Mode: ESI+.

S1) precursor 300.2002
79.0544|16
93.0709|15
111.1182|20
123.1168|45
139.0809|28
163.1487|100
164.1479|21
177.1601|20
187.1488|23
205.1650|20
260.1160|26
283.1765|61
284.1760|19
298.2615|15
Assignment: Best ion formula, uncertain: C16H30NO2S+. A better scan would help confirm this. Observed at 6.6 min.

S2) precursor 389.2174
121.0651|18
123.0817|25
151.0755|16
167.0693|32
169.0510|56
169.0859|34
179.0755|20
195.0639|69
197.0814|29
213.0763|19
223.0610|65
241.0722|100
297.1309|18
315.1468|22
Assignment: Likely formula C19H32O8 ([M+H]+, ion C19H33O8+). Observed at 6.8 min.

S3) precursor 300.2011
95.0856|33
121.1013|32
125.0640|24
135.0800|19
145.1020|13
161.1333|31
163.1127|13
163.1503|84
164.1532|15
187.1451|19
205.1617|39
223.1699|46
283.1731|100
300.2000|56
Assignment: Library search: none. Formula: undetermined. Low-mass fragments fit 121.1013 C9H13+, 95.0856 C7H11+. Observed at 6.5 min.

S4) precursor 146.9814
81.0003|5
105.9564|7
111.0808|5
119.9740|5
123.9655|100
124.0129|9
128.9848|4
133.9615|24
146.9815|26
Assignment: Reads as inorganic or metal-containing ion. Confidence 0.80. Observed at 6.5 min.

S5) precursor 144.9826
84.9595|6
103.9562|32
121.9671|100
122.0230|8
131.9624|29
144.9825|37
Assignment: Reads as chromium adduct ion (CrC2H7NO3+). A better scan would help confirm this. Confidence 0.84. Observed at 6.5 min.

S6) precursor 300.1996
79.0539|15 <C6H7+>
81.0705|15 <C6H9+>
93.0699|32 <C7H9+>
121.1030|24 <C9H13+>
139.0766|16 <C8H11O2+>
153.0928|14 <C9H13O2+>
161.1348|19
163.1475|91
164.1529|15
205.1606|33 <C14H21O+ (C2H9NOS lost)>
223.1689|39
283.1734|100 <C16H27O2S+ (NH3 lost)>
284.1768|30
300.2001|31 <C16H30NO2S+ (precursor)>
Assignment: The ion is C16H30NO2S+. A better scan would help confirm this. Confidence 0.92. Observed at 6.6 min.

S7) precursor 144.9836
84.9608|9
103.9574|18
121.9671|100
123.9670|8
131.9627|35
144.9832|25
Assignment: Reads as chromium adduct ion (CrC2H7NO3+). A better scan would help confirm this. Confidence 0.82. Observed at 6.6 min.

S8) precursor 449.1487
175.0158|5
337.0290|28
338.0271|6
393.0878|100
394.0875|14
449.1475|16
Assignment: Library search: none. Formula: undetermined. Mass differences fit C4H8 to 393.0878. Observed at 6.7 min.

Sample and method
Organism: Mus musculus
Instrument: maXis 4G
Preparation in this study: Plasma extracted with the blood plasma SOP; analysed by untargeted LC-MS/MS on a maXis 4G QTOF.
Group: germ-free mouse
Dataset: Nobel twin study blood plasma
